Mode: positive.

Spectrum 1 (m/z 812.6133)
strong (>30%): 184.0736 [C5H15NO4P+]
medium (5-30%): 185.0771
weak (<5%): 86.0966 146.9818
What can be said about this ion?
C46H87NO8P+; most likely C46H86NO8P as [M+H]+. No structure assigned. Class: Glycerophospholipids. (p = 0.89).

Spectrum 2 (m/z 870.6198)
strong (>30%): 685.6135
medium (5-30%): 96.0295 [CH6NO4+] 148.8617 193.8499 344.3334 445.6504 617.0466
Which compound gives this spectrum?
Best ion formula, uncertain: C46H90NNaO10P+. Another ion of the same compound would help confirm this. (p = 0.78).

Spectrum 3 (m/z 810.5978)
strong (>30%): 86.0966 [C5H12N+] 146.9820 [C2H5NaO4P+] 184.0734 627.5331 751.5244 [C41H77NaO8P+ loss of C3H9N] 810.5975 [precursor]
medium (5-30%): 605.5506
weak (<5%): 467.2533
Annotation?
Best ion formula, uncertain: C44H86NNaO8P+. Another ion of the same compound would help confirm this. (p = 0.84).

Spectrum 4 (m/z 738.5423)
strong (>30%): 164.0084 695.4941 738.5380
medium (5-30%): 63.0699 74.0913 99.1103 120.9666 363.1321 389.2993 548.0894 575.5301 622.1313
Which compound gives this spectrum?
Best ion formula, uncertain: C40H78NNaO7P+.

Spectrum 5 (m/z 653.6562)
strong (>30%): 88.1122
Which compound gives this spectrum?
Fragments with one fitting formula: 88.1122 C5H14N+. Formula candidates: C41H85N2O3+, score 0.56. If right, neutral C41H84N2O3, [M+H]+.

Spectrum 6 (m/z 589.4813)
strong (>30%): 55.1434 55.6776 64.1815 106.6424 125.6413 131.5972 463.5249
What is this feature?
Ion formula C35H66NaO5+; adduct and structure open. Another ion of the same compound would help confirm this.

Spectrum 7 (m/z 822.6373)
strong (>30%): 184.0736 [C5H15NO4P+]
weak (<5%): 179.5633 233.6589 250.6962
Best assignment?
C48H89NO7P+; most likely C48H88NO7P as [M+H]+. No structure assigned. (p = 0.91).

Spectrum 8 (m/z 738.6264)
strong (>30%): 264.2688 [C18H34N+]
medium (5-30%): 282.2787 [C18H36NO+] 558.5544 738.6293 [precursor]
weak (<5%): 59.0494 62.9161 100.9932 122.0248 147.1937 157.9866 252.2696 261.1819 377.6572 387.2476 501.3971 576.5680
Best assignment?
A weak lead: HexCer 38:1;O2, C44H85NO8, [M+H-H2O]+. Another ion of the same compound would help confirm this. (p = 0.53).

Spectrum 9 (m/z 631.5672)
strong (>30%): 631.5672 [precursor]
medium (5-30%): 69.0701 [C5H9+] 78.0139 81.0700 [C6H9+] 83.0856 [C6H11+] 95.0854 [C7H11+] 97.1014 [C7H13+] 107.9939 111.1171 [C8H15+] 135.1171 [C10H15+] 135.9505 157.8607
Which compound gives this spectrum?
Best ion formula, uncertain: C41H75O4+. (p = 0.82).

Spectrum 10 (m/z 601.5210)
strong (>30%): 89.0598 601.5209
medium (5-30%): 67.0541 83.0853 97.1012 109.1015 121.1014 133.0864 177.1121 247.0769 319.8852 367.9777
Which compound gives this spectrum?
Fragments with one fitting formula: 133.0864 C6H13O3+, 121.1014 C9H13+, 109.1015 C8H13+, 97.1012 C7H13+, 89.0598 C4H9O2+, 83.0853 C6H11+, 67.0541 C5H7+. Often a marker: 133.0864 (polyethylene glycol unit), 89.0598 (polyethylene glycol unit); isomers are possible.

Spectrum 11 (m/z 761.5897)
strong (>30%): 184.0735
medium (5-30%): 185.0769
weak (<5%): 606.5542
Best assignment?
Likely the lipid PC 34:1 (C42H82NO8P, [M+H]+). The selected precursor is its M+1 isotope peak. (p = 0.86).

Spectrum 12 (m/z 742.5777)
strong (>30%): 339.2895 [C21H39O3+] 353.3042 [C22H41O3+]
medium (5-30%): 52.9249 59.0496 [C3H7O+] 67.9426 122.9617 155.9550 195.1102 218.8593 267.7504 404.2963 [C28H38NO+] 414.4303 [C26H56NO2+] 517.0340 544.7921
Which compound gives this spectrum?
Best ion formula, uncertain: C42H81NO7P+. Class: Glycerophospholipids. (p = 0.84).

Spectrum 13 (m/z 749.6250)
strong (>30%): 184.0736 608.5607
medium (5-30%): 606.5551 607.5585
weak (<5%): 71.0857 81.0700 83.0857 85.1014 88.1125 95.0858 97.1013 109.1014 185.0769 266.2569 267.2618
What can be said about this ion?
Likely the lipid PE O-37:0 (C42H86NO7P, [M+H]+). The selected precursor is its M+1 isotope peak. (p = 0.79).

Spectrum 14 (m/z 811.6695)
strong (>30%): 184.0736 [C5H15NO4P+]
weak (<5%): 86.0966
What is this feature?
C47H92N2O6P+; most likely C47H91N2O6P as [M+H]+. No structure assigned. (p = 0.91).

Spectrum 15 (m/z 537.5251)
strong (>30%): 57.0339 [C3H5O+] 57.0703 [C4H9+] 71.0857 [C5H11+] 85.1013 [C6H13+] 537.5196 [precursor]
medium (5-30%): 95.0855 [C7H11+]
weak (<5%): 69.0702 81.0697 83.0857 99.1169 109.1012 113.1328 [C8H17+] 155.1794 156.9440 173.2203 175.9837 199.9815 239.2352 247.1843 354.7512
What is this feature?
Best ion formula, uncertain: C35H69O3+. (p = 0.60).

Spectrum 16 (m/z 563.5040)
strong (>30%): 563.5038 [precursor]
medium (5-30%): 57.0702 [C4H9+] 69.0702 [C5H9+] 81.0699 [C6H9+] 83.0856 [C6H11+] 95.0856 [C7H11+] 96.1188 97.1014 [C7H13+] 109.1014 [C8H13+] 123.1170 [C9H15+] 135.1166 [C10H15+] 442.1591
What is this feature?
Best ion formula, uncertain: C36H67O4+. (p = 0.90).

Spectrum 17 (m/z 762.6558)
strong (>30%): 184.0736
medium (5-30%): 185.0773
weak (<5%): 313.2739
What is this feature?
Likely the lipid SM 38:0;O2 (C43H89N2O6P, [M+H]+). The selected precursor is its M+1 isotope peak. (p = 0.72).

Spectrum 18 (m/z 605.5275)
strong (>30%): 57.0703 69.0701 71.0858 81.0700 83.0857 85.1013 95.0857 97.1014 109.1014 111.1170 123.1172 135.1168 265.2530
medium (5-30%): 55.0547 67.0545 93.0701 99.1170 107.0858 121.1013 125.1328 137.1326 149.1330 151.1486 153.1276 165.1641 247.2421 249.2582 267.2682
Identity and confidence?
Fragments with one fitting formula: 165.1641 C12H21+, 153.1276 C10H17O+, 151.1486 C11H19+, 149.1330 C11H17+, 137.1326 C10H17+, 135.1168 C10H15+, 125.1328 C9H17+, 123.1172 C9H15+, 121.1013 C9H13+, 111.1170 C8H15+, 109.1014 C8H13+, 107.0858 C8H11+, 99.1170 C7H15+, 97.1014 C7H13+, 95.0857 C7H11+, 93.0701 C7H9+, 85.1013 C6H13+, 83.0857 C6H11+, 81.0700 C6H9+, 71.0858 C5H11+, 69.0701 C5H9+, 67.0545 C5H7+, 57.0703 C4H9+, 55.0547 C4H7+. Formula candidates: C37H69N2O4+, score 0.37.

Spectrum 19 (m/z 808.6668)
strong (>30%): 262.2530 [C18H32N+]
medium (5-30%): 250.2534 [C17H32N+] 280.2642 [C18H34NO+] 610.5931 [C42H76NO+] 628.6040 [C42H78NO2+] 790.6506
weak (<5%): 612.6061
What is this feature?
A weak lead: HexCer 42:3;O2, C48H89NO8, [M+H]+. (p = 0.66).

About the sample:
Organism or sample type: Homo sapiens
MS platform: Thermo Q Exactive Orbitrap
Strain: 22Rv1
Genotype: THEM6 knockout 1 (CRISPR)
Material: prostate cancer cells
Extract: butanol-methanol 1:1
Sample: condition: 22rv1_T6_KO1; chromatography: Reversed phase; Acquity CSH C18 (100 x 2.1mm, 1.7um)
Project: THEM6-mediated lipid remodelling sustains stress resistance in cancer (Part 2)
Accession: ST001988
